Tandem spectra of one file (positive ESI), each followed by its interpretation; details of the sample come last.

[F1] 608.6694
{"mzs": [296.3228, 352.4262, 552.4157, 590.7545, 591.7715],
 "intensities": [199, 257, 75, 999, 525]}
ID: Ion formula probably C41H86NO+. Eluted at 78.1 min.

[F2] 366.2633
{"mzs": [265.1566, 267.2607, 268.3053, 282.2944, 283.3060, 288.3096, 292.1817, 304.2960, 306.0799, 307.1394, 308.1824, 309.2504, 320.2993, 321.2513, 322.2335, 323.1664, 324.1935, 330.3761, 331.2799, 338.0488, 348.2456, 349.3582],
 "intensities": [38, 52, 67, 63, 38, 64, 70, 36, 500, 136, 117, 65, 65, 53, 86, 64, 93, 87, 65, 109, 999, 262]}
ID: Ion formula probably C21H36NO4+. Much of the strong signal is not assigned to this ion. Eluted at 78.3 min.

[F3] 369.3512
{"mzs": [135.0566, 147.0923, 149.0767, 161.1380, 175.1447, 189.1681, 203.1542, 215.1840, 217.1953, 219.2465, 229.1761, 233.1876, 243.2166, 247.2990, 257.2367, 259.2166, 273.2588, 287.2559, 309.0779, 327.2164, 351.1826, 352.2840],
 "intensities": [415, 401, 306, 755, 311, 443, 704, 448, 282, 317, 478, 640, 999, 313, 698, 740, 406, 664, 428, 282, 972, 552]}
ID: Composition C27H45+; not identified further. A better scan would help confirm this. Much of the strong signal is not assigned to this ion. Eluted at 77.9 min.

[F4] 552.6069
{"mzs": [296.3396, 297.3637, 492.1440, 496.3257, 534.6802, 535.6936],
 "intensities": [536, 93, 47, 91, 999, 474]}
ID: Reads as inorganic or metal-containing ion. Confidence 0.80. Eluted at 78.6 min.

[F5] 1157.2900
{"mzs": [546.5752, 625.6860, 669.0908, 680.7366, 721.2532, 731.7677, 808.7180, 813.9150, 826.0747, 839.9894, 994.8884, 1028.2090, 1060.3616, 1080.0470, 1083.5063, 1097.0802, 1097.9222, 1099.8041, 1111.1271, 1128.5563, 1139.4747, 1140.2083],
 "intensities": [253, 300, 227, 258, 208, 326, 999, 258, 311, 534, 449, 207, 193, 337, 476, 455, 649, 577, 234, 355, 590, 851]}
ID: Ion formula probably C60H53O24+. Eluted at 78.7 min.

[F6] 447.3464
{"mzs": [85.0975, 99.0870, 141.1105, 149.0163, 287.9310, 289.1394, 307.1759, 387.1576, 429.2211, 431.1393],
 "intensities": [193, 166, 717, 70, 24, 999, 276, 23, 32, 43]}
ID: Ion formula probably C28H47O4+. This spectrum alone may not be enough to confirm it. Much of the strong signal is not assigned to this ion. Eluted at 78.1 min.

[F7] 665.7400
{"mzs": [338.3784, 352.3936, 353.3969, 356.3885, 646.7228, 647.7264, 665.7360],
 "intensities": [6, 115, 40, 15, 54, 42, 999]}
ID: Reads as inorganic or metal-containing ion. A better scan would help confirm this. Confidence 0.78. Eluted at 77.7 min.

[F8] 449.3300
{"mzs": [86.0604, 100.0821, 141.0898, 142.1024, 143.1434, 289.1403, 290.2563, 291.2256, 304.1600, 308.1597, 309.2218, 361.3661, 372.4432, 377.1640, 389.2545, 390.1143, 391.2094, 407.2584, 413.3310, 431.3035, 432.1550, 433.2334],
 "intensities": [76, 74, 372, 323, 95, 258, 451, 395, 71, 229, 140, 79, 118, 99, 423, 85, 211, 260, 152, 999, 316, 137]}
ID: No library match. No formula scored well. Low-mass fragments fit 143.1434 C9H19O+, 86.0604 C4H8NO+. Eluted at 78.8 min.

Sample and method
Organism: Homo sapiens
Instrument: LTQ Orbitrap Velos
Preparation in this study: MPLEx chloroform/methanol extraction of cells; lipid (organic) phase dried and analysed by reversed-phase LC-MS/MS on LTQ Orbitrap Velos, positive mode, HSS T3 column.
This injection: material: primary human airway epithelial cells; treatment: icMERS-CoV infection; method: lipidomics, positive mode, LC-MS/MS, LTQ Orbitrap Velos; time: 0 h; extract: MPLEx chloroform/methanol, lipid phase
Project: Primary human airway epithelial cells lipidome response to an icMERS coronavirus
